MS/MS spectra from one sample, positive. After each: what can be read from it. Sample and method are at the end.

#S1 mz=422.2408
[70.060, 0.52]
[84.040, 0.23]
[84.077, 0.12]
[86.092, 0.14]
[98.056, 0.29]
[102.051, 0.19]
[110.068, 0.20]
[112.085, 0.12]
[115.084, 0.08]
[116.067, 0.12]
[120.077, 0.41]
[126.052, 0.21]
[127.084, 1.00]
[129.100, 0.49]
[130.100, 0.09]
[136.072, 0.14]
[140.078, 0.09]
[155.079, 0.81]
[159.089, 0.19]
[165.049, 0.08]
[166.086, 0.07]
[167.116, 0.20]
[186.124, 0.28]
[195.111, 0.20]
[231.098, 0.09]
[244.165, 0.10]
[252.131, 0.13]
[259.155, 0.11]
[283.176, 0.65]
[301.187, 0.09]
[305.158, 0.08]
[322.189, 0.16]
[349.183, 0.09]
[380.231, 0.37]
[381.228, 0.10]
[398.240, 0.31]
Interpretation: Likely formula C20H31N5O5 ([M+H]+, ion C20H32N5O5+). Confidence 0.75. Eluted at 172 s.
Assigned peaks: 165.049 C4H9N2O5+; 166.086 C9H12NO2+; 231.098 C9H15N2O5+; 244.165 C11H22N3O3+; 252.131 C7H18N5O5+; 283.176 C13H23N4O3+; 301.187 C13H25N4O4+; 305.158 C15H21N4O3+; 349.183 C17H25N4O4+ loss of C3H7NO; 380.231 C18H30N5O4+ loss of C2H2O
Ranked candidates for C20H31N5O5 [M+H]+: CC(C)(C)OC(=O)NC(CCCN=C(N)N)C(=O)NC(Cc1ccccc1)C(=O)O (in silico) 0.19; not listed 0.81

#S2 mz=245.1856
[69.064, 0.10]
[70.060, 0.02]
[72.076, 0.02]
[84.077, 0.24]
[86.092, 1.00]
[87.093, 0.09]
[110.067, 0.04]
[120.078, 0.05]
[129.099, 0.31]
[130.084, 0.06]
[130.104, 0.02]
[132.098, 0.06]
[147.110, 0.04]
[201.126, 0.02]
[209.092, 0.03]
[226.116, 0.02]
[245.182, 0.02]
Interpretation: Composition C12H25N2O3+; not identified further. A better scan would help confirm this. Much of the strong signal is not assigned to this ion. Eluted at 172 s.

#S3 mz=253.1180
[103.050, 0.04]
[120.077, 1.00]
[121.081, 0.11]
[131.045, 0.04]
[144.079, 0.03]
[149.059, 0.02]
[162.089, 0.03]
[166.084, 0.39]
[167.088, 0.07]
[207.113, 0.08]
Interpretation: [M+H]+ of C12H16N2O4; a weak lead is Ser-phe, NC(CO)C(=O)NC(Cc1ccccc1)C(=O)O or something close to it. Likely class: Carboxylic acids and derivatives. Confidence 0.68. Eluted at 88 s.
Assigned peaks: 103.050 C3H7N2O2+; 131.045 C4H7N2O3+; 207.113 C11H15N2O2+ loss of CH2O2
Ranked candidates for C12H16N2O4 [M+H]+: Ser-phe, NC(CO)C(=O)NC(Cc1ccccc1)C(=O)O 0.68; not listed 0.32

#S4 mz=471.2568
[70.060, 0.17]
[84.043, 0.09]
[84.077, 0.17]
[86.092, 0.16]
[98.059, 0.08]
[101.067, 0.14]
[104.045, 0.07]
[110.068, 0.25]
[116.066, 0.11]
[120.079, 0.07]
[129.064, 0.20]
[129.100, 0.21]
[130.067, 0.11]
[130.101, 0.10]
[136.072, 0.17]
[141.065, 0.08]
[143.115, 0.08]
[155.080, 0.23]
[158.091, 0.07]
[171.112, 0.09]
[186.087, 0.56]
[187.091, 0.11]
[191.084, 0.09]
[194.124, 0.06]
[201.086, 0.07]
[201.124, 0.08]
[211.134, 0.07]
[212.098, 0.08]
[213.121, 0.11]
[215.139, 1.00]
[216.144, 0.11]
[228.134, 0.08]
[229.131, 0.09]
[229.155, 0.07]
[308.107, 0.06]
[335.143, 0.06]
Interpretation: Likely formula C20H34N6O7 ([M+H]+, ion C20H35N6O7+). A better scan would help confirm this. Confidence 0.71. Eluted at 167 s.
Assigned peaks: 141.065 C6H9N2O2+; 155.080 C7H11N2O2+; 171.112 C8H15N2O2+; 186.087 C7H12N3O3+; 191.084 C15H11+; 194.124 C5H16N5O3+; 228.134 C10H18N3O3+; 229.155 C11H21N2O3+

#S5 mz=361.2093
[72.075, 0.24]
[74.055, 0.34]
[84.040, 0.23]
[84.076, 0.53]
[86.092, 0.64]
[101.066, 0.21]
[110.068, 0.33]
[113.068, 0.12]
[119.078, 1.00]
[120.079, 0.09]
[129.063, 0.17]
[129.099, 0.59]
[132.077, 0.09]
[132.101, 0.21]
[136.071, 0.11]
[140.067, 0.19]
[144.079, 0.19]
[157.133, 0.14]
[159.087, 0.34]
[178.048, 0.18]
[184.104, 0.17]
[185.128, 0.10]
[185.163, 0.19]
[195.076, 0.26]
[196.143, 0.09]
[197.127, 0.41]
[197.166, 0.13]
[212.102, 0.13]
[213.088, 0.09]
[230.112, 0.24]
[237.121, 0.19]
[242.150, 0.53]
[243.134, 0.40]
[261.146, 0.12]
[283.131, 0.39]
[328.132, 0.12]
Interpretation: Ion formula probably C15H29N4O6+. Eluted at 96 s.

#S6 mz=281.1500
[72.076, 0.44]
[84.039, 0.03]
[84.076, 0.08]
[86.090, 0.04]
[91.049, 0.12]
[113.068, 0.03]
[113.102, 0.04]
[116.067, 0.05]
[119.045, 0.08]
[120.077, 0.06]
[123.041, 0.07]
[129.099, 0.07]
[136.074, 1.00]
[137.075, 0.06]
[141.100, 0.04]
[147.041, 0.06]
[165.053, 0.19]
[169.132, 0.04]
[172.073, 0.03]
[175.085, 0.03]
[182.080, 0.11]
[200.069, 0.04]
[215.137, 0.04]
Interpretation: Likely Val-Tyr, CC(C)C(N)C(=O)NC(Cc1ccc(O)cc1)C(=O)O or a close isomer (C14H20N2O4, [M+H]+). Likely class: Carboxylic acids and derivatives. Confidence 0.74. Eluted at 75 s.
Assigned peaks: 91.049 C2H7N2O2+; 119.045 C3H7N2O3+; 123.041 C2H7N2O4+; 165.053 C9H9O3+; 169.132 C9H17N2O+; 182.080 C9H12NO3+ loss of C5H9NO
Ranked candidates for C14H20N2O4 [M+H]+: Val-Tyr, CC(C)C(N)C(=O)NC(Cc1ccc(O)cc1)C(=O)O 0.74; 2-(5-aminopentanoylamino)-3-(4-hydroxyphenyl)propanoic acid, NCCCCC(=O)NC(Cc1ccc(O)cc1)C(=O)O 0.04; not listed 0.22

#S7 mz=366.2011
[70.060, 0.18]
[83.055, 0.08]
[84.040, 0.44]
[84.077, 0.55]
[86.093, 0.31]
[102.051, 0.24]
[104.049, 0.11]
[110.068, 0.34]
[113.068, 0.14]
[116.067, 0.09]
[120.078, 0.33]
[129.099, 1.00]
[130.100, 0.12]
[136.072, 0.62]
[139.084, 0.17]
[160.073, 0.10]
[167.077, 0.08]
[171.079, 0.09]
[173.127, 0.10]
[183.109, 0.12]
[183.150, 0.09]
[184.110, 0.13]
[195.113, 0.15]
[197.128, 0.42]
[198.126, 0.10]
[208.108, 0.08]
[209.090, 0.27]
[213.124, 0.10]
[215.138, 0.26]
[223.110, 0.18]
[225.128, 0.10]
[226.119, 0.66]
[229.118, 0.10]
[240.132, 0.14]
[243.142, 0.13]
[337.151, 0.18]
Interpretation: Low-mass fragments fit 104.049 C7H6N+. Eluted at 168 s.

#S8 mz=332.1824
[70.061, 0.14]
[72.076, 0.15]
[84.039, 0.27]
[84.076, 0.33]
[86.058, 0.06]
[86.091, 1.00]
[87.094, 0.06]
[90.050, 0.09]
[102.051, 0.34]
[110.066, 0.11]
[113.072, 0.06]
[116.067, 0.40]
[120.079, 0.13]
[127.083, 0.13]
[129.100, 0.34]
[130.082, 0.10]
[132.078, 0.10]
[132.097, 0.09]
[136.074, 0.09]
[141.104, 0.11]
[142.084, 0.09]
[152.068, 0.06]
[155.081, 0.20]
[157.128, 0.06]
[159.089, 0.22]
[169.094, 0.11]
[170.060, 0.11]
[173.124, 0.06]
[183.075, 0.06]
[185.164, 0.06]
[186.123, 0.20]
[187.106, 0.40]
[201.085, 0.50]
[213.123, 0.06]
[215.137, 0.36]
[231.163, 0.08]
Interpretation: Ion formula probably C14H26N3O6+. Eluted at 95 s.

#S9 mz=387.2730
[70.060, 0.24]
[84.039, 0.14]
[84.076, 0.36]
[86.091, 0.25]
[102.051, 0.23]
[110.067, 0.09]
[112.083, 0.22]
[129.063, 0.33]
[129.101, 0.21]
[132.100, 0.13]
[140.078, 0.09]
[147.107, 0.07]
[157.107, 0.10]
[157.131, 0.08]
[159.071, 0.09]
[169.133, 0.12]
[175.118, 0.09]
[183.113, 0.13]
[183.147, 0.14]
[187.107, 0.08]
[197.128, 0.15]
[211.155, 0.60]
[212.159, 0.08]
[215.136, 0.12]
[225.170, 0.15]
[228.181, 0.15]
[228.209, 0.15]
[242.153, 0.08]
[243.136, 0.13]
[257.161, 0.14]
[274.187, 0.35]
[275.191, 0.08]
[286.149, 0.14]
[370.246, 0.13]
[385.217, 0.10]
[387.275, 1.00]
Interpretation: Losses from the precursor: NH3 to 370.246. Eluted at 96 s.

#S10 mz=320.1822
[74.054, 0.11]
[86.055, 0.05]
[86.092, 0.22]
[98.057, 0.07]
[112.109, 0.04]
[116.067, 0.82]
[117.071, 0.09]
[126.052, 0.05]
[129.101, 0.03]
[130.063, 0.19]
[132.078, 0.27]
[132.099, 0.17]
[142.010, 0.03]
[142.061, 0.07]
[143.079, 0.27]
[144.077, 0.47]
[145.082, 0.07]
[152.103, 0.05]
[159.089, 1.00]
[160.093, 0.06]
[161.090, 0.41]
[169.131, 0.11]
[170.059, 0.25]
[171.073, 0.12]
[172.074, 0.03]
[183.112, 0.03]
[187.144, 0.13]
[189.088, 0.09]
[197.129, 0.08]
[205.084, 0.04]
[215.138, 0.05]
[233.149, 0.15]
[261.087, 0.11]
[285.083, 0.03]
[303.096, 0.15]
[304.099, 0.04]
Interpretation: Likely formula C13H25N3O6 ([M+H]+, ion C13H26N3O6+). Eluted at 90 s.

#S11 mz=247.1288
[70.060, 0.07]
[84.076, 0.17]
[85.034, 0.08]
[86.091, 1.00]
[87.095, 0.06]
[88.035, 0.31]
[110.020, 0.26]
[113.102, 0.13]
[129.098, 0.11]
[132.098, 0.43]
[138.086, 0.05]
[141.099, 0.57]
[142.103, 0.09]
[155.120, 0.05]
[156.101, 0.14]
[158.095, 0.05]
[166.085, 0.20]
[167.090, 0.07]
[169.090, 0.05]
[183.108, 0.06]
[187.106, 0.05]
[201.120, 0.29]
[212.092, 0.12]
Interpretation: Composition C10H19N2O5+; not identified further. A better scan would help confirm this. Eluted at 66 s.

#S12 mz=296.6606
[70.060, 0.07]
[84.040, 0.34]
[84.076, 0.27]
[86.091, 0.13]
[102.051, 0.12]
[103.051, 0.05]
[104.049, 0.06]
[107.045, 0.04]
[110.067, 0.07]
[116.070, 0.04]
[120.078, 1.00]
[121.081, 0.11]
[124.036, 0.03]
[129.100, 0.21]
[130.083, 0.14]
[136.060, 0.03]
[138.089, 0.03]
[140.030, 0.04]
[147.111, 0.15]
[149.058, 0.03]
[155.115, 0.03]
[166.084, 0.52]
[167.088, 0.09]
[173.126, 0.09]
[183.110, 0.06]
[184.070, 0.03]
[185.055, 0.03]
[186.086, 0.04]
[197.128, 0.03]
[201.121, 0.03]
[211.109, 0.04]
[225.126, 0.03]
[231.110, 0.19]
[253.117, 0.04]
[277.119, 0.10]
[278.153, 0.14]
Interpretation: Unassigned. Eluted at 96 s.

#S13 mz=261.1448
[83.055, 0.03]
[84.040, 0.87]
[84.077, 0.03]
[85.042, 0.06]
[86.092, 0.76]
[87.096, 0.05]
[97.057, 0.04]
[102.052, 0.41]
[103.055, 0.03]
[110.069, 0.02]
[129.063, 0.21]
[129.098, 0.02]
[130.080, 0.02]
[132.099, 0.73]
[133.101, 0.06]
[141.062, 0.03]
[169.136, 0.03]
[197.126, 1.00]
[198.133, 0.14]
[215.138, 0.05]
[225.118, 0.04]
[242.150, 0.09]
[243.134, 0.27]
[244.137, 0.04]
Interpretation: Ion formula probably C11H21N2O5+. A better scan would help confirm this. Eluted at 60 s.

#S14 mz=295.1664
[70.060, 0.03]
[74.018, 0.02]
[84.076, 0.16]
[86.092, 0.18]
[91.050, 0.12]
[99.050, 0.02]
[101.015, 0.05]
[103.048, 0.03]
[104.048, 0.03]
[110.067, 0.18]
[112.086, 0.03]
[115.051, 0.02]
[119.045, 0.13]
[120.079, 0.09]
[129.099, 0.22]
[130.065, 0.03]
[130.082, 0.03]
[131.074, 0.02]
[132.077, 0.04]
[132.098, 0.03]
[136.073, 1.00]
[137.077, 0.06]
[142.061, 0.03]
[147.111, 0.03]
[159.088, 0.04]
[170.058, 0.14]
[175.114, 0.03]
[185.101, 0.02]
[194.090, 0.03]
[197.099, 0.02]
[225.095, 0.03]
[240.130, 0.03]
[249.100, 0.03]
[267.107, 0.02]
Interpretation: [M+H]+ of C15H22N2O4; a weak lead is H-Tyr-Leu-OH, CC(C)CC(NC(=O)C(N)Cc1ccc(O)cc1)C(=O)O or something close to it. Likely class: Carboxylic acids and derivatives. Confidence 0.59. Eluted at 169 s.
Assigned peaks: 91.050 C2H7N2O2+; 119.045 C3H7N2O3+
Ranked candidates for C15H22N2O4 [M+H]+: H-Tyr-Leu-OH, CC(C)CC(NC(=O)C(N)Cc1ccc(O)cc1)C(=O)O 0.08; H-Tyr-Ile-OH, CCC(C)C(NC(=O)C(N)Cc1ccc(O)cc1)C(=O)O 0.05; CCCCC(NC(=O)C(N)Cc1ccc(O)cc1)C(=O)O 0.04; not listed 0.83

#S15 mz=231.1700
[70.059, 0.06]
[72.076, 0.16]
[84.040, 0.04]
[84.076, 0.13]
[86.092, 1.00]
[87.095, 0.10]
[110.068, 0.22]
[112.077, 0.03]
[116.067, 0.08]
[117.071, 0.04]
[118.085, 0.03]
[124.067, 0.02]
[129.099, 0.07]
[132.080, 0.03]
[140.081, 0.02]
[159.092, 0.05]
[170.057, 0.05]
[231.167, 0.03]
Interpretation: Likely formula C11H22N2O3 ([M+H]+, ion C11H23N2O3+). Much of the strong signal is not assigned to this ion. Eluted at 97 s.

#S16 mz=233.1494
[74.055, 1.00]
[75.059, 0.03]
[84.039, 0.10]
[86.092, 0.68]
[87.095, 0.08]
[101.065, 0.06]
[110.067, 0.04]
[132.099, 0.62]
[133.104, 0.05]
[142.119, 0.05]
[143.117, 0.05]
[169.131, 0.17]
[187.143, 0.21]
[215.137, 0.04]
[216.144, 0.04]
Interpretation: Ion formula probably C10H21N2O4+. A better scan would help confirm this. Much of the strong signal is not assigned to this ion. Eluted at 67 s.

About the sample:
Organism or sample type: Homo sapiens
MS platform: maXis
Sample: clinical group: cystic fibrosis; material: sputum; method: Bruker maXis Impact II, C18 reversed-phase LC-MS/MS; extract: ethyl acetate and methanol
Title: Longitudinal CF Sputum Samples
Accession: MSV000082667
